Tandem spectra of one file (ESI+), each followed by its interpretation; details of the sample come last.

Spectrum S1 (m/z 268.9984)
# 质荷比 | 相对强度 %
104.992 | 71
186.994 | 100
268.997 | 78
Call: Likely salt cluster ion: C6H9O6Na4+. Retention time: 27 s.

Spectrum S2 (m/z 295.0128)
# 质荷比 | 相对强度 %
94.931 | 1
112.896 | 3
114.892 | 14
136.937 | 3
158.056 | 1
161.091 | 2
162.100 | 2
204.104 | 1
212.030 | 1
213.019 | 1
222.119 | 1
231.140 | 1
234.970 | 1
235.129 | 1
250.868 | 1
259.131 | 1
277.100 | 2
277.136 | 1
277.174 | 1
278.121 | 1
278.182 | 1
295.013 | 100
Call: Reads as inorganic or metal-containing ion. This scan alone may not settle the call. Retention time: 27 s.

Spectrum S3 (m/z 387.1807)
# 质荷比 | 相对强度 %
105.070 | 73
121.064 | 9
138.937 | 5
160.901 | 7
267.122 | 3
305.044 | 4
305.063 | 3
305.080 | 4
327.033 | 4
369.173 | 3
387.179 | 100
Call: Tentatively Cc1ccc(C2OC3COC(c4ccc(C)cc4)OC3C(C(O)CO)O2)cc1 (C22H26O6, [M+H]+). This scan alone may not settle the call. Retention time: 28 s.
Fragment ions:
387.179 = precursor
267.122 = C14H19O5+ loss of C8H8O
121.064 = C8H9O+
105.070 = C8H9+
Candidates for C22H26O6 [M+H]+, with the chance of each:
Cc1ccc(C2OC3COC(c4ccc(C)cc4)OC3C(C(O)CO)O2)cc1 0.56
Cc1ccc(COC2OC3COC(c4ccc(C)cc4)OC3C(O)C2O)cc1 0.04
something else 0.40

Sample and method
Species: Mus musculus
Sample metadata: treatment: high-fat diet, diet reversed to control; time: 24 weeks of age; material: plasma; strain: C57BL/6
Project: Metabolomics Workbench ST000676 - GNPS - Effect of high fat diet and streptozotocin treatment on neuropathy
